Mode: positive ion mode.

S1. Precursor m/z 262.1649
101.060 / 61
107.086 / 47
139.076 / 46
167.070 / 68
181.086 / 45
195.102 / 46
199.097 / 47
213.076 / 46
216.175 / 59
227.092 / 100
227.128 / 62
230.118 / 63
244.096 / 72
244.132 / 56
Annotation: Composition C12H24NO5+; not identified further. A better scan would help confirm this. RT 284 s.
Peak assignments: 101.060 C5H9O2+ (loss of C7H15NO3); 107.086 C8H11+ (loss of C4H13NO5); 139.076 C8H11O2+ (loss of C4H13NO3); 167.070 C9H11O3+ (loss of C3H13NO2); 181.086 C10H13O3+ (loss of C2H11NO2); 195.102 C11H15O3+ (loss of CH9NO2); 199.097 C10H15O4+ (loss of C2H9NO); 227.128 C12H19O4+ (loss of H2O + NH3)

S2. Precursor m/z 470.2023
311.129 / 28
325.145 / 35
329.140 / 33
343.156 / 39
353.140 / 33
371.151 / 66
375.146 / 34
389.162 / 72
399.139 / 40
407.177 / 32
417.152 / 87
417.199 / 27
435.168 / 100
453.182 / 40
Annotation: Composition C22H32NO10+; not identified further. RT 302 s.

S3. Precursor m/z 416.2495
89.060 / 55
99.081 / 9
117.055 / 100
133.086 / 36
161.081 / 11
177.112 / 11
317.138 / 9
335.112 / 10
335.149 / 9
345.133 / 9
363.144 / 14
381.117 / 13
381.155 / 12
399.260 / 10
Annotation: [M+NH4]+ of C17H34O10; a weak lead is COC(=O)COCCOCCOCCOCCOCCOCCOCCO or something close to it. Likely class: Carboxylic acids and derivatives. RT 266 s.
Ranked candidates for C17H34O10 [M+NH4]+: COC(=O)COCCOCCOCCOCCOCCOCCOCCO 0.38; not listed 0.62
Peak assignments: 89.060 C4H9O2+; 99.081 C6H11O+; 117.055 C5H9O3+; 133.086 C6H13O3+; 161.081 C7H13O4+; 177.112 C8H17O4+

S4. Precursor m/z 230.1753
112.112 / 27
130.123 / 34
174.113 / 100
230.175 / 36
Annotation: [M+H]+ of C12H23NO3, probably Icaridin, CCC(C)OC(=O)N1CCCCC1CCO. Likely class: Piperidines. RT 274 s.
Ranked candidates for C12H23NO3 [M+H]+: Icaridin, CCC(C)OC(=O)N1CCCCC1CCO 0.81; not listed 0.19
Peak assignments: 112.112 C7H14N+ (loss of C5H10O3); 130.123 C7H16NO+ (*N1CCCCC1CCO); 174.113 C8H16NO3+ (*OC(=O)N1CCCCC1CCO); 230.175 precursor

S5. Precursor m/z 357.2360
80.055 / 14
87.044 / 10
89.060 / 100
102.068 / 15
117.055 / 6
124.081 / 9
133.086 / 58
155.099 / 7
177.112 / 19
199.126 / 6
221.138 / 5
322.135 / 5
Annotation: Fragments with one fitting formula: 133.086 C6H13O3+, 117.055 C5H9O3+, 89.060 C4H9O2+, 87.044 C4H7O2+. Commonly read as 133.086 (polyethylene glycol unit), 89.060 (polyethylene glycol unit), though other structures fit. No formula scored well. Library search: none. RT 292 s.

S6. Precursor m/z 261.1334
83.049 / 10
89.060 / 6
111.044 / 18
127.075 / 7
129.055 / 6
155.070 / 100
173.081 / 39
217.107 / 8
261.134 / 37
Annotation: Likely magnesium adduct ion: MgC12H19N3O2+. RT 304 s.

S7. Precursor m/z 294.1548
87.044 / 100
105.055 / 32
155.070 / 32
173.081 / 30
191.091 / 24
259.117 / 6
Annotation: Tentatively 3R-[3R-(3R-Hydroxybutyryloxy)-butyryloxy)buteric acid, CC(O)CC(=O)OC(C)CC(=O)OC(C)CC(=O)O (C12H20O7, [M+NH4]+). Likely class: Carboxylic acids and derivatives. RT 306 s.
Ranked candidates for C12H20O7 [M+NH4]+: 3R-[3R-(3R-Hydroxybutyryloxy)-butyryloxy)buteric acid, CC(O)CC(=O)OC(C)CC(=O)OC(C)CC(=O)O 0.70; not listed 0.30
Peak assignments: 87.044 C4H7O2+; 105.055 C4H9O3+ (loss of C8H15NO4); 155.070 C8H11O3+ (loss of C4H13NO4); 173.081 C8H13O4+ (loss of C4H11NO3); 191.091 C8H15O5+ (loss of C4H9NO2); 259.117 C12H19O6+ (loss of H2O + NH3)

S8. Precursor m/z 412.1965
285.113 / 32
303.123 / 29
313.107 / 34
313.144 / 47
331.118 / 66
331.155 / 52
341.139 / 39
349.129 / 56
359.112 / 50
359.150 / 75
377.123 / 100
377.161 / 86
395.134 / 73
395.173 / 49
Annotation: Likely formula C20H26O8 ([M+NH4]+, ion C20H30NO8+). RT 268 s.
Peak assignments: 285.113 C17H17O4+ (loss of C3H13NO4); 303.123 C17H19O5+ (loss of C3H11NO3); 313.107 C18H17O5+ (loss of C2H13NO3); 313.144 C19H21O4+ (loss of CH9NO4); 331.118 C18H19O6+ (loss of C2H11NO2); 331.155 C19H23O5+ (loss of CH7NO3); 341.139 C20H21O5+ (loss of H9NO3); 349.129 C18H21O7+ (loss of C2H9NO); 359.150 C20H23O6+ (loss of 2 H2O + NH3); 377.161 C20H25O7+ (loss of H2O + NH3)

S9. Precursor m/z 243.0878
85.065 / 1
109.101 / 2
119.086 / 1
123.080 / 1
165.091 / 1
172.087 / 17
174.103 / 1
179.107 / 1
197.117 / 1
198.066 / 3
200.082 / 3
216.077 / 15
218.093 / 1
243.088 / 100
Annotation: [M+H]+ of C12H10N4O2; probably lumichrome, Cc1cc2nc3[nH]c(=O)[nH]c(=O)c3nc2cc1C or a near isomer. Likely class: Pteridines and derivatives. RT 320 s.
Peak assignments: 119.086 C9H11+ (loss of C3N4O2); 172.087 C10H10N3+ (loss of C2HNO2); 198.066 C11H8N3O+ (loss of CH3NO); 200.082 C11H10N3O+ (loss of HNCO); 216.077 C11H10N3O2+ (loss of HCN); 243.088 precursor

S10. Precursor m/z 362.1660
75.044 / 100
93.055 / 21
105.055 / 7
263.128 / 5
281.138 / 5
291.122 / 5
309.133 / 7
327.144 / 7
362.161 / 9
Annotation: Likely formula C12H24O11 ([M+NH4]+, ion C12H28NO11+). RT 297 s.
Peak assignments: 75.044 C3H7O2+; 93.055 C3H9O3+; 105.055 C4H9O3+

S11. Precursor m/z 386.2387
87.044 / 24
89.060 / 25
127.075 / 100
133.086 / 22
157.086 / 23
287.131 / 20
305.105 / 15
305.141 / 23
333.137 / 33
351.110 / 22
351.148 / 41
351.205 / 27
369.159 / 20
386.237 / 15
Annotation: Likely formula C16H32O9 ([M+NH4]+, ion C16H36NO9+). Much of the strong signal is not assigned to this ion. RT 262 s.

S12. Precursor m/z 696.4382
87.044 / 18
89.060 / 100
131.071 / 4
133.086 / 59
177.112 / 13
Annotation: [M+NH4]+ of C30H62O16, probably HO-PEG15-OH, OCCOCCOCCOCCOCCOCCOCCOCCOCCOCCOCCOCCOCCOCCOCCO. Likely class: Organooxygen compounds. RT 293 s.
Ranked candidates for C30H62O16 [M+NH4]+: HO-PEG15-OH, OCCOCCOCCOCCOCCOCCOCCOCCOCCOCCOCCOCCOCCOCCOCCO 0.89; not listed 0.11
Peak assignments: 87.044 C4H7O2+; 89.060 C4H9O2+ (*CCOCCO); 131.071 C6H11O3+; 133.086 C6H13O3+ (*CCOCCOCCO); 177.112 C8H17O4+ (*CCOCCOCCOCCO)

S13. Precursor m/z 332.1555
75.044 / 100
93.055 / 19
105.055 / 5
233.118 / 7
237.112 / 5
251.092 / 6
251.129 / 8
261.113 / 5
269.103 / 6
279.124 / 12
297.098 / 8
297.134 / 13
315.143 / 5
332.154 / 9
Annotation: Likely formula C11H22O10 ([M+NH4]+, ion C11H26NO10+). RT 270 s.
Peak assignments: 75.044 C3H7O2+; 93.055 C3H9O3+; 105.055 C4H9O3+; 332.154 precursor

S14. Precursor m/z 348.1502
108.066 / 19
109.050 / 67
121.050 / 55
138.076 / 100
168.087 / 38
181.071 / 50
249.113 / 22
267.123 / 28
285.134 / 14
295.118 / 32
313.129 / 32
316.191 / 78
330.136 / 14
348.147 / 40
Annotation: Losses from the precursor: C6H12O6 to 168.087. Fragments with one fitting formula: 121.050 C4H9O4+, 109.050 C3H9O4+, 108.066 C3H10NO3+. No formula scored well. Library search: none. RT 281 s.

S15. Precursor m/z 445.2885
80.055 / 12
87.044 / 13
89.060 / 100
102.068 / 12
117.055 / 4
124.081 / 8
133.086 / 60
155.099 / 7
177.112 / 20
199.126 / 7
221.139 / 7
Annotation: Fragments with one fitting formula: 133.086 C6H13O3+, 89.060 C4H9O2+, 87.044 C4H7O2+. Commonly read as 133.086 (polyethylene glycol unit), 89.060 (polyethylene glycol unit), though other structures fit. No formula scored well. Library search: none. RT 319 s.

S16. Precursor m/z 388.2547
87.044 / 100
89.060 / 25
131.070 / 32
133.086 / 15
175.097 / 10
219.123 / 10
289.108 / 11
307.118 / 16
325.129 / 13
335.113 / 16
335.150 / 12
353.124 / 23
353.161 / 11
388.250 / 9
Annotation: Tentatively Octaethylene glycol, OCCOCCOCCOCCOCCOCCOCCOCCO (C16H34O9, [M+NH4]+). RT 260 s.
Ranked candidates for C16H34O9 [M+NH4]+: Octaethylene glycol, OCCOCCOCCOCCOCCOCCOCCOCCO 0.55; not listed 0.45
Peak assignments: 87.044 C4H7O2+; 89.060 C4H9O2+; 131.070 C6H11O3+; 133.086 C6H13O3+; 175.097 C8H15O4+; 388.250 precursor

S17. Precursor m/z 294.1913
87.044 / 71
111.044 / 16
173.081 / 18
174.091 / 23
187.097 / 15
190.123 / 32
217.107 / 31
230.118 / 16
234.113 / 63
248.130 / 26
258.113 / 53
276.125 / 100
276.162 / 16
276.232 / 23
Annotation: Ion formula probably C13H28NO6+. A better scan would help confirm this. RT 290 s.

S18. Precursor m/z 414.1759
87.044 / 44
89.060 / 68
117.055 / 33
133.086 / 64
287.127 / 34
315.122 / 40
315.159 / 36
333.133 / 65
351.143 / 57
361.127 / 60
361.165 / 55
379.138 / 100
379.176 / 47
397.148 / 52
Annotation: Likely formula C19H24O9 ([M+NH4]+, ion C19H28NO9+). RT 307 s.
Peak assignments: 87.044 C4H7O2+; 89.060 C4H9O2+; 117.055 C5H9O3+; 133.086 C6H13O3+; 287.127 C17H19O4+ (loss of C2H9NO5); 315.122 C18H19O5+ (loss of CH9NO4); 333.133 C18H21O6+ (loss of CH7NO3); 351.143 C18H23O7+ (loss of CH5NO2)

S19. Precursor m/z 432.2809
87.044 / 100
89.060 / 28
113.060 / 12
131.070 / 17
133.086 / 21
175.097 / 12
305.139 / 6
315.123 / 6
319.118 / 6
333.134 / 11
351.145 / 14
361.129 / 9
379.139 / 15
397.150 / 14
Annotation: Ion formula probably C18H42NO10+. A better scan would help confirm this. RT 275 s.
Peak assignments: 87.044 C4H7O2+; 89.060 C4H9O2+; 113.060 C6H9O2+; 131.070 C6H11O3+; 133.086 C6H13O3+; 175.097 C8H15O4+

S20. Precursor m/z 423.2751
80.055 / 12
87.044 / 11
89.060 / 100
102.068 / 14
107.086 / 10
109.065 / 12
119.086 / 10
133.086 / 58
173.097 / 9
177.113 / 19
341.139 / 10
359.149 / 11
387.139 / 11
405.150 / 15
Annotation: Fragments with one fitting formula: 133.086 C6H13O3+, 119.086 C9H11+, 109.065 C7H9O+, 107.086 C8H11+, 89.060 C4H9O2+, 87.044 C4H7O2+. Commonly read as 133.086 (polyethylene glycol unit), 89.060 (polyethylene glycol unit), though other structures fit. Tentative formulas, best first: C24H39O6+ (score 0.25, explains 70%). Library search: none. RT 318 s.

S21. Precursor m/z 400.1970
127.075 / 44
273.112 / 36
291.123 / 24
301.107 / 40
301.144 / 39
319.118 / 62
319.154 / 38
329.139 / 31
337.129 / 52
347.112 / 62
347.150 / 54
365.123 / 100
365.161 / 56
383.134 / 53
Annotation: Likely formula C19H26O8 ([M+NH4]+, ion C19H30NO8+). RT 261 s.
Peak assignments: 127.075 C7H11O2+; 273.112 C16H17O4+ (loss of C3H13NO4); 291.123 C16H19O5+ (loss of C3H11NO3); 301.107 C17H17O5+ (loss of C2H13NO3); 301.144 C18H21O4+ (loss of CH9NO4); 319.118 C17H19O6+ (loss of C2H11NO2); 319.154 C18H23O5+ (loss of CH7NO3); 329.139 C19H21O5+ (loss of H9NO3); 337.129 C17H21O7+ (loss of C2H9NO); 347.150 C19H23O6+ (loss of 2 H2O + NH3)

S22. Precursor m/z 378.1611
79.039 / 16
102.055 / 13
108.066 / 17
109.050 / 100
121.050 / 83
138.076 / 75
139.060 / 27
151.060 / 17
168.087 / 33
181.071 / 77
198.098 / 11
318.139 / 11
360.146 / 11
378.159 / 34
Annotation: Losses from the precursor: C6H12O6 to 198.098. Fragments with one fitting formula: 151.060 C5H11O5+, 121.050 C4H9O4+, 109.050 C3H9O4+, 108.066 C3H10NO3+, 102.055 C4H8NO2+, 79.039 C2H7O3+. No formula scored well. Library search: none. RT 306 s.

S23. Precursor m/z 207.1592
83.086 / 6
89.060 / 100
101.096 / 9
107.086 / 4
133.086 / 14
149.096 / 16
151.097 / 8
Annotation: [M+H]+ of C10H22O4; probably Triethylene glycol monobutyl ether, CCCCOCCOCCOCCO or a near isomer. Likely class: Organooxygen compounds. RT 324 s.
Ranked candidates for C10H22O4 [M+H]+: Triethylene glycol monobutyl ether, CCCCOCCOCCOCCO 0.18; not listed 0.82
Peak assignments: 83.086 C6H11+ (loss of C4H12O4); 89.060 C4H9O2+ (loss of C6H14O2); 101.096 C6H13O+ (loss of C4H10O3); 107.086 C8H11+ (loss of C2H12O4); 133.086 C6H13O3+ (loss of C4H10O); 151.097 C6H15O4+ (loss of C4H8)

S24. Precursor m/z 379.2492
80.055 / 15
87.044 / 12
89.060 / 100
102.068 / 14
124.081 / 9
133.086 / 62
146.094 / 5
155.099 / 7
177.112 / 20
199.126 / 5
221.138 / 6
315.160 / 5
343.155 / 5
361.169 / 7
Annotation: Ion formula probably C22H35O5+. RT 298 s.
Peak assignments: 87.044 C4H7O2+

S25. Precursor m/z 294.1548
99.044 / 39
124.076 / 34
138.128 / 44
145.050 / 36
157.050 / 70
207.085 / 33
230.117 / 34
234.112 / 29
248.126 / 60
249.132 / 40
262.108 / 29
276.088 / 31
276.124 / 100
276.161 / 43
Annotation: Ion formula probably C12H24NO7+. A better scan would help confirm this. RT 279 s.

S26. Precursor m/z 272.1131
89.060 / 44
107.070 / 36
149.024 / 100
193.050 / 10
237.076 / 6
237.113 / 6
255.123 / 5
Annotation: Tentatively 2-[2-(2-hydroxyethoxy)ethoxycarbonyl]benzoic acid, O=C(O)c1ccccc1C(=O)OCCOCCO (C12H14O6, [M+NH4]+). Likely class: Benzene and substituted derivatives. RT 269 s.
Ranked candidates for C12H14O6 [M+NH4]+: 2-[2-(2-hydroxyethoxy)ethoxycarbonyl]benzoic acid, O=C(O)c1ccccc1C(=O)OCCOCCO 0.65; not listed 0.35
Peak assignments: 89.060 C4H9O2+ (loss of C8H9NO4); 107.070 C4H11O3+ (loss of C8H7NO3); 149.024 C8H5O3+ (loss of C4H13NO3); 193.050 C10H9O4+ (loss of C2H9NO2); 237.076 C12H13O5+ (loss of H2O + NH3)

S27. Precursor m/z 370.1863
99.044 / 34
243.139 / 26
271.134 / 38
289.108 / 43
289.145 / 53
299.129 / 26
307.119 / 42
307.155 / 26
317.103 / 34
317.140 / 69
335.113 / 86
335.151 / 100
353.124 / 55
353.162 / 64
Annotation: Likely formula C18H24O7 ([M+NH4]+, ion C18H28NO7+). RT 272 s.

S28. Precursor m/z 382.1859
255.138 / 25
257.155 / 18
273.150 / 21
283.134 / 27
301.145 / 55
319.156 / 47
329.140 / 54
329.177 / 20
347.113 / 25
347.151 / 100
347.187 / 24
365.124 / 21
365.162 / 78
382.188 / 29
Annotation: Composition C19H28NO7+; not identified further. A better scan would help confirm this. RT 324 s.

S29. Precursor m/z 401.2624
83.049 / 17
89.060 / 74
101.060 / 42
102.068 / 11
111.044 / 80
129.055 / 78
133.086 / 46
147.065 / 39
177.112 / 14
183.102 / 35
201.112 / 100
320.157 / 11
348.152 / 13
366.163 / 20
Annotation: Fragments with one fitting formula: 147.065 C6H11O4+, 133.086 C6H13O3+, 129.055 C6H9O3+, 111.044 C6H7O2+, 101.060 C5H9O2+, 89.060 C4H9O2+, 83.049 C5H7O+. Commonly read as 133.086 (polyethylene glycol unit), 89.060 (polyethylene glycol unit), though other structures fit. No formula scored well. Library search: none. RT 312 s.

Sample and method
Source given for the study: environmental samples
Instrument: Q Exactive
Study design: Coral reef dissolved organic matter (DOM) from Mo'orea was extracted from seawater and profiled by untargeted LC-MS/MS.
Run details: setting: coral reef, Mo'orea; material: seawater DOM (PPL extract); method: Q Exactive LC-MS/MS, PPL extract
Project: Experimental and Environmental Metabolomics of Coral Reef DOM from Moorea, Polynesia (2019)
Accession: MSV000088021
